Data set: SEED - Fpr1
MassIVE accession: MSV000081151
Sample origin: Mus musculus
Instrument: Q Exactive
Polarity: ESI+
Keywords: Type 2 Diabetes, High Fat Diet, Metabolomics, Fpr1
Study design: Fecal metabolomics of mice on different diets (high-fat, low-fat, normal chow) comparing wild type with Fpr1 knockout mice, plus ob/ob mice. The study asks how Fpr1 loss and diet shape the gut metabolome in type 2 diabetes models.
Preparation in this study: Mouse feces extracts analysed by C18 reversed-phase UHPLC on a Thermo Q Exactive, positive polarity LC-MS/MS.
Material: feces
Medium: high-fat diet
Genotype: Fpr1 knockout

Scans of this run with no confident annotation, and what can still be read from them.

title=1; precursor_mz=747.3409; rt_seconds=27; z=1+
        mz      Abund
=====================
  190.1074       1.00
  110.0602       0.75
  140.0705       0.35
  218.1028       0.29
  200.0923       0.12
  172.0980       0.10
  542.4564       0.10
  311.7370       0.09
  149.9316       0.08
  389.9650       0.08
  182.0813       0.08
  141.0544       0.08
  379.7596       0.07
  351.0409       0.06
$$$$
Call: Low-mass fragments fit 140.0705 C7H10NO2+, 110.0602 C6H8NO+.

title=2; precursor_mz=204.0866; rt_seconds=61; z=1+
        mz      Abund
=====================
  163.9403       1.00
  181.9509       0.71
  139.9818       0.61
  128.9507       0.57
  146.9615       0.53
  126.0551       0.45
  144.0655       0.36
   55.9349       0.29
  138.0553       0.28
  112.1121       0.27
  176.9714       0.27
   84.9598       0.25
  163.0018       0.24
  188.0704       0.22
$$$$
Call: Best ion formula, uncertain: C8H14NO5+. Much of the strong signal is not assigned to this ion.

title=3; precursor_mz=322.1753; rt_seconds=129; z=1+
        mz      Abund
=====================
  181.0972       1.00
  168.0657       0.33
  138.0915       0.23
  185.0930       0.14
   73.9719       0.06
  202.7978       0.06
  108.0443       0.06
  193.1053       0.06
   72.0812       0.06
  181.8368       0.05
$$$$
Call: Tentative formulas, best first: C16H24N3O4+ 0.58. If right, neutral C16H23N3O4, [M+H]+. Under C16H24N3O4+: main product ions: 185.0930 C8H13N2O3+, 181.0972 C9H13N2O2+, 168.0657 C8H10NO3+, 138.0915 C8H12NO+, 108.0443 C6H6NO+, 72.0812 C4H10N+.

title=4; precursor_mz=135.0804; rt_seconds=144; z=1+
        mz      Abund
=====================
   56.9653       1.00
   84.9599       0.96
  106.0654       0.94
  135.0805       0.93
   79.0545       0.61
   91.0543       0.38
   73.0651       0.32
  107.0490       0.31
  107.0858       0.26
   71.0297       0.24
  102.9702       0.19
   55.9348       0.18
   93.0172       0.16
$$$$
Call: The ion is C9H11O+.

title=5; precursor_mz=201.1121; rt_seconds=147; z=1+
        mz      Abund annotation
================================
  119.0856       1.00   C9H11+
  137.0961       0.91  C9H13O+
  201.1121       0.47 C10H17O4+ precursor
  131.9742       0.41
  128.9510       0.30
   95.0856       0.21   C7H11+
  146.9613       0.21
  159.9693       0.20
  155.9748       0.17
  149.9847       0.17
  101.0234       0.17  C4H5O3+
  109.1011       0.15   C8H13+
  177.9799       0.15
   93.0700       0.14    C7H9+
$$$$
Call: Ion C10H17O4+, likely [M+H]+ of C10H16O4; structure open. (p = 0.80).
Ranked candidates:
2-(cyclohexylmethyl)propanedioic acid, O=C(O)C(CC1CCCCC1)C(=O)O as [M+H]+: 7%
Hydroxysebacic acid, O=C(O)CCCCCCC(O)CC(=O)O as [M+H-H2O]+: 6%
none of these: 87%

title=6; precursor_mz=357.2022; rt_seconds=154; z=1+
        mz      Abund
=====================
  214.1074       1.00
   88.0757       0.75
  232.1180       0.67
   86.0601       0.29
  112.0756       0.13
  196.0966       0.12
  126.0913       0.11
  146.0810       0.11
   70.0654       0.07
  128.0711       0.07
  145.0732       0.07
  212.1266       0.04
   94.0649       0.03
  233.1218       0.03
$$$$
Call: Tentative formulas, best first: C17H29N2O6+ 0.51. If right, neutral C17H28N2O6, [M+H]+. Under C17H29N2O6+: fragment formulas: 232.1180 C10H18NO5+, 214.1074 C10H16NO4+, 196.0966 C10H14NO3+, 146.0810 C6H12NO3+, 128.0711 C6H10NO2+, 126.0913 C7H12NO+, 112.0756 C6H10NO+, 88.0757 C4H10NO+, 86.0601 C4H8NO+, 70.0654 C4H8N+.

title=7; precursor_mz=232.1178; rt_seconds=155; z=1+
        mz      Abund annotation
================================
   87.0441       1.00  C4H7O2+
  214.1433       0.67
   88.0757       0.67 C4H10NO+
  172.0964       0.64 C8H14NO3+
  208.9549       0.46
  196.1330       0.42
   86.0599       0.34  C4H8NO+
   84.9597       0.25
  232.1174       0.13 C10H18NO5+ precursor
  170.1174       0.11 C9H16NO2+
  158.9282       0.11
$$$$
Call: Best ion formula, uncertain: C10H18NO5+. (p = 0.75).
Ranked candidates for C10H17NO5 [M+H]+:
2-[acetyl(2-acetyloxyethyl)amino]ethyl acetate, CC(=O)OCCN(CCOC(C)=O)C(C)=O: 43%
none of these: 57%

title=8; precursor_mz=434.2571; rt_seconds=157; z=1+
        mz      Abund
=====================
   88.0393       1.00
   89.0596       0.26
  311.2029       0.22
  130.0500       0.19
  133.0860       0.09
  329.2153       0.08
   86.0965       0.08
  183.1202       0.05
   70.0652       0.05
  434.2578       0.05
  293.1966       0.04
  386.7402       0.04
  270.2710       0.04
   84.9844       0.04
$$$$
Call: Tentative formulas, best first: C21H40NO6S+ 0.76. If right, neutral C21H39NO6S, [M+H]+. Under C21H40NO6S+: peaks explained: 329.2153 C18H33O3S+, 311.2029 C18H31O2S+, 293.1966 C14H29O6+, 183.1202 C11H19S+, 130.0500 C5H8NO3+, 88.0393 C3H6NO2+, 86.0965 C5H12N+, 70.0652 C4H8N+.

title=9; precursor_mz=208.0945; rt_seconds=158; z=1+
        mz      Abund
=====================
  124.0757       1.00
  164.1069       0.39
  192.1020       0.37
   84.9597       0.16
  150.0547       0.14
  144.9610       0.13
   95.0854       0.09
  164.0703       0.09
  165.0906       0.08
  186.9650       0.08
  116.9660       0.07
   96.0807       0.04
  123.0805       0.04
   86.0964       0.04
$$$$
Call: The ion is C9H15NNaO3+. Another ion of the same compound would help confirm this.

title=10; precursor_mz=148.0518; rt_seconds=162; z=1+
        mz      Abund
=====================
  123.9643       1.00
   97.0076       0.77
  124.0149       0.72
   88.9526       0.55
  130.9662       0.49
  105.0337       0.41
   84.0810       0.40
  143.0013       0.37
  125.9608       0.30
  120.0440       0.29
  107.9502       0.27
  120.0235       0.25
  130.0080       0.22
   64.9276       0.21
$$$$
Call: Low-mass fragments fit 84.0810 C5H10N+.

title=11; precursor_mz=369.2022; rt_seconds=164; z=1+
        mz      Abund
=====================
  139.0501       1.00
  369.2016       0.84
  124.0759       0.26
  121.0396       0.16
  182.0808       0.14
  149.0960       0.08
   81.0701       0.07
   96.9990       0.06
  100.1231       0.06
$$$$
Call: Tentative formulas, best first: C18H29N2O6+ 0.78. If right, neutral C18H28N2O6, [M+H]+. Under C18H29N2O6+: fragments: 182.0808 C9H12NO3+, 149.0960 C10H13O+, 139.0501 C6H7N2O2+, 124.0759 C7H10NO+, 121.0396 C6H5N2O+, 81.0701 C6H9+.

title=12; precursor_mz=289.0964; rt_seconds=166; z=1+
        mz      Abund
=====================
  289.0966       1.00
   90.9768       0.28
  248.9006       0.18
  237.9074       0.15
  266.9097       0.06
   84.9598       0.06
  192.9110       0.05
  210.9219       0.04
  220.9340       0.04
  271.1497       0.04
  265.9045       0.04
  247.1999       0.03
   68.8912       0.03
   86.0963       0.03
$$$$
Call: Best ion formula, uncertain: C18H13N2O2+. This spectrum alone may not be enough to confirm it.

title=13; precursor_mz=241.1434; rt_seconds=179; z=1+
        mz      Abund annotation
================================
  205.1221       1.00 C13H17O2+
  241.1435       0.79 C13H21O4+ precursor
  121.0644       0.70   C8H9O+
  192.1019       0.69
  187.1119       0.66 C13H15O+
  164.1071       0.55
  159.1170       0.53  C12H15+
  169.1013       0.44  C13H13+
  223.1329       0.36 C13H19O3+
   81.0701       0.33    C6H9+
  177.1274       0.32 C12H17O+
  145.1015       0.31  C11H13+
  107.0491       0.28   C7H7O+
  111.0439       0.27  C6H7O2+
$$$$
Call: Ion C13H21O4+, likely [M+H]+ of C13H20O4; structure open. (p = 0.75)

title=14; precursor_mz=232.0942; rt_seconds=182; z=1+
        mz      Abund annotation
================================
   87.0440       1.00  C4H7O2+
   57.0703       0.54    C4H9+
  172.0971       0.33 C8H14NO3+
  208.9554       0.23
   74.0603       0.17  C3H8NO+
  120.0658       0.14 C4H10NO3+
   84.9600       0.14
  176.9386       0.12
  205.1218       0.11
  232.0934       0.08 C11H15NNaO3+ precursor
  102.0550       0.08 C4H8NO2+
  104.0716       0.07
   86.0602       0.07  C4H8NO+
   73.0290       0.07  C3H5O2+
$$$$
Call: Ion C11H15NNaO3+, likely [M+Na]+ of C11H15NO3; structure open. Another ion of the same compound would help confirm this. (p = 0.73)

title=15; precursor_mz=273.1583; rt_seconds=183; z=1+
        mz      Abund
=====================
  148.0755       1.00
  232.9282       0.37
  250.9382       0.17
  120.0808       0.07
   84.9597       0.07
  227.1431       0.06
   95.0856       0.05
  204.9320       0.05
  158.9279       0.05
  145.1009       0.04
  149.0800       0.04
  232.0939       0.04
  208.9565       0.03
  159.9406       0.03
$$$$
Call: Low-mass fragments fit 120.0808 C8H10N+, 95.0856 C7H11+.

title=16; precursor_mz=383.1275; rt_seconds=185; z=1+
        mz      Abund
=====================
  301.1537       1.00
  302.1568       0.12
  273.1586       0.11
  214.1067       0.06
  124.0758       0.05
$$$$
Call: Tentative formulas, best first: C17H23N2O6S+ 0.10. Low-mass fragments fit 124.0758 C7H10NO+.

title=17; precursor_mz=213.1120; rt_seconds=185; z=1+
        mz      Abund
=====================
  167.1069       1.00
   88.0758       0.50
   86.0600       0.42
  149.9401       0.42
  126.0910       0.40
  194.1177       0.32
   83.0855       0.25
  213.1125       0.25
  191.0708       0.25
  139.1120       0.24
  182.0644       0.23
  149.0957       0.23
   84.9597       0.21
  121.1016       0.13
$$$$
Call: Ion C11H17O4+, likely [M+H]+ of C11H16O4; structure open. Much of the strong signal is not assigned to this ion.

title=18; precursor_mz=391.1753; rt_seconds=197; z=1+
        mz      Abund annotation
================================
  149.0233       1.00  C8H5O3+
   71.0858       0.15   C5H11+
  167.0334       0.12 C6H5N3O3+•
   57.0704       0.10    C4H9+
  181.1048       0.09
  180.1012       0.08 C10H14NO2+
  327.1581       0.08
  209.0956       0.07 C15H13O+
  309.1467       0.07
   59.0496       0.03
  373.1631       0.03
$$$$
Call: [M+H]+ of C22H22N4O3; probably H-trp-trp-oh, NC(Cc1c[nH]c2ccccc12)C(=O)NC(Cc1c[nH]c2ccccc12)C(=O)O or a near isomer. Class: Carboxylic acids and derivatives. A better scan would help confirm this. (p = 0.80).
Ranked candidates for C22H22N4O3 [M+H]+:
H-trp-trp-oh, NC(Cc1c[nH]c2ccccc12)C(=O)NC(Cc1c[nH]c2ccccc12)C(=O)O: 80%
none of these: 20%

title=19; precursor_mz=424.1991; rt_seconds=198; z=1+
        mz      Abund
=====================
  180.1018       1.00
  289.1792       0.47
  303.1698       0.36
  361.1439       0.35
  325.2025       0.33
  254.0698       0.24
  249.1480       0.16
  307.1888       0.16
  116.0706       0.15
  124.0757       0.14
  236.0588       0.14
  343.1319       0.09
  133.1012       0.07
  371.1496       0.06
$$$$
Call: Low-mass fragments fit 133.1012 C10H13+, 124.0757 C7H10NO+, 116.0706 C5H10NO2+.

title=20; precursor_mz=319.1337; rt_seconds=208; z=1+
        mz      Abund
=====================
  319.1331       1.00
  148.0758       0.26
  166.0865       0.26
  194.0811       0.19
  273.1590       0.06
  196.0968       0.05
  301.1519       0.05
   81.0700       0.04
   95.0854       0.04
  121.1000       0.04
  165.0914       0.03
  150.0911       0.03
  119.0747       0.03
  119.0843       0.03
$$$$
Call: Low-mass fragments fit 95.0854 C7H11+, 81.0700 C6H9+.

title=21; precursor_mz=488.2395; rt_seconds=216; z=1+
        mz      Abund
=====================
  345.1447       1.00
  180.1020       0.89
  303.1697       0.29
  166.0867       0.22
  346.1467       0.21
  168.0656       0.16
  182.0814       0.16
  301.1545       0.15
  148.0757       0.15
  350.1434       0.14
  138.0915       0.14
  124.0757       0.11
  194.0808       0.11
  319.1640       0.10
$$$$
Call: Low-mass fragments fit 168.0656 C8H10NO3+, 166.0867 C9H12NO2+, 138.0915 C8H12NO+, 124.0757 C7H10NO+.

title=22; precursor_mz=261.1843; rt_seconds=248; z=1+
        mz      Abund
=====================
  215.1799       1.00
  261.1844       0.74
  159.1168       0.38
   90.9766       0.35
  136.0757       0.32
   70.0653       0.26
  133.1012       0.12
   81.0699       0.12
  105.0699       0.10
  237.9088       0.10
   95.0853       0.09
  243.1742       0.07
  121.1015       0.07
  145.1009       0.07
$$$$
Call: Neutral losses: CH2O2 to 215.1799. Low-mass fragments fit 159.1168 C12H15+, 145.1009 C11H13+, 133.1012 C10H13+, 121.1015 C9H13+, 105.0699 C8H9+, 95.0853 C7H11+, 81.0699 C6H9+, 70.0653 C4H8N+.

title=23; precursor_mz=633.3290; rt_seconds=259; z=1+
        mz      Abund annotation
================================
  329.1467       1.00
  202.0838       0.88 C10H13NNaO2+
  331.1627       0.53
  325.1526       0.36 C17H22N2NaO3+
  204.0630       0.30 C9H11NNaO3+
  206.0790       0.20 C9H13NNaO3+
  266.1400       0.17 C14H20NO4+
  132.0420       0.13 C6H7NNaO+
  330.1496       0.12
  148.0738       0.11 C7H11NNaO+
  140.0679       0.10 C5H11NNaO2+
  146.0578       0.10 C7H9NNaO+
  205.0700       0.08
  267.1458       0.05
$$$$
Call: Best ion formula, uncertain: C33H46N4NaO7+. Another ion of the same compound would help confirm this. (p = 0.50)

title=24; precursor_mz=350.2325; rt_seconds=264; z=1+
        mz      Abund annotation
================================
  269.1895       1.00 C19H25O+
  315.1951       0.54 C20H27O3+
  251.1791       0.40  C19H23+
  257.1894       0.17 C18H25O+
  195.1165       0.12
  297.1842       0.11 C20H25O2+
  270.1931       0.11
  171.1168       0.07  C13H15+
  258.1925       0.07
  316.2002       0.05
  175.1118       0.05 C12H15O+
  213.1276       0.04
  285.1846       0.04 C19H25O2+
  279.1740       0.04 C20H23O+
$$$$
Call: [M+NH4]+ of C20H28O4; a weak lead is CC(C)(O)c1ccc2c(c1)C(O)CC1C(C)(C(=O)O)CCCC21C or something close to it. (p = 0.51).
Ranked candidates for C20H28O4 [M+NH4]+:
CC(C)(O)c1ccc2c(c1)C(O)CC1C(C)(C(=O)O)CCCC21C: 20%
CC(CO)c1ccc2c(c1)C(O)CC1C(C)(C(=O)O)CCCC21C: 12%
1beta,7beta-Dihydroxydehydroabietic acid, CC(C)c1ccc2c(c1)C(O)CC1C(C)(C(=O)O)CCC(O)C21C: 4%
none of these: 64%

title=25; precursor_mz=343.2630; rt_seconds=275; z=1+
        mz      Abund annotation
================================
  300.1953       1.00
  343.2631       0.58 C23H35O2+ precursor
  301.1982       0.53
  147.1169       0.44  C11H15+
  161.1322       0.38  C12H17+
  135.1173       0.35  C10H15+
   81.0702       0.27    C6H9+
   95.0856       0.26   C7H11+
  158.1544       0.22
  163.0753       0.20 C10H11O2+
  149.1325       0.19  C11H17+
  109.1015       0.19   C8H13+
   93.0701       0.19    C7H9+
   67.0547       0.18    C5H7+
$$$$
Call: The ion is C23H35O2+. (p = 0.90)

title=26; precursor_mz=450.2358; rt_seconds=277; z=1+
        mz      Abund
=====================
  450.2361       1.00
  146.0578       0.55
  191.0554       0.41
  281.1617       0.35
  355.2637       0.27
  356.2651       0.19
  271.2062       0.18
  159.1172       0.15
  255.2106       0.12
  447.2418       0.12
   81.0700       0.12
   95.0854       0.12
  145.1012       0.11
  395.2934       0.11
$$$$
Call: Low-mass fragments fit 159.1172 C12H15+, 145.1012 C11H13+, 95.0854 C7H11+, 81.0700 C6H9+.

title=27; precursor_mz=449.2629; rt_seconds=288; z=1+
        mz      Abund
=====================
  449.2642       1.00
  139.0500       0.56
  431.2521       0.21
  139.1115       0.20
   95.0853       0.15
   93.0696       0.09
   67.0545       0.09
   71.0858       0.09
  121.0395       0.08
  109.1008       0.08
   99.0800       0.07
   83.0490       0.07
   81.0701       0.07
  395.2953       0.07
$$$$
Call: Tentative formulas, best first: C24H37N2O6+ 0.59. If right, neutral C24H36N2O6, [M+H]+. Under C24H37N2O6+: peaks explained: 431.2521 C24H35N2O5+, 139.1115 C9H15O+, 139.0500 C6H7N2O2+, 121.0395 C6H5N2O+, 109.1008 C8H13+, 99.0800 C6H11O+, 95.0853 C7H11+, 93.0696 C7H9+, 83.0490 C5H7O+, 81.0701 C6H9+, 71.0858 C5H11+, 67.0545 C5H7+. Neutral losses: H2O to 431.2521.

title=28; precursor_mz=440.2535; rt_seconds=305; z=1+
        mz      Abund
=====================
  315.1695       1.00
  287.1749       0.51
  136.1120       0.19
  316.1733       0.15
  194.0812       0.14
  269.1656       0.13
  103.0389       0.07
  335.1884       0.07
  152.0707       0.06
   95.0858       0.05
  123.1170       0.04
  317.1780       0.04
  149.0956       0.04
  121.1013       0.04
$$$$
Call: Tentative formulas, best first: C25H34N3O4+ 0.70. If right, neutral C25H33N3O4, [M+H]+. Under C25H34N3O4+: main product ions: 315.1695 C18H23N2O3+, 287.1749 C17H23N2O2+, 269.1656 C17H21N2O+, 194.0812 C10H12NO3+, 152.0707 C8H10NO2+, 136.1120 C9H14N+, 123.1170 C9H15+, 103.0389 C4H7O3+, 95.0858 C7H11+.

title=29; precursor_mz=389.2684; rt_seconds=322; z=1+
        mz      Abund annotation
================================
  371.2581       1.00 C24H35O3+
  353.2474       0.85 C24H33O2+
  335.2365       0.24 C24H31O+
  243.1379       0.18 C16H19O2+
  372.2605       0.14
  354.2506       0.14
  147.1167       0.13  C11H15+
  325.2526       0.11 C23H33O+
  245.1539       0.09 C16H21O2+
   95.0855       0.09   C7H11+
  145.1011       0.09  C11H13+
  227.1439       0.08 C16H19O+
  107.0856       0.08   C8H11+
  225.1271       0.08
$$$$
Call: The ion is C24H37O4+. Class: Steroids and steroid derivatives. A better scan would help confirm this. (p = 0.98)
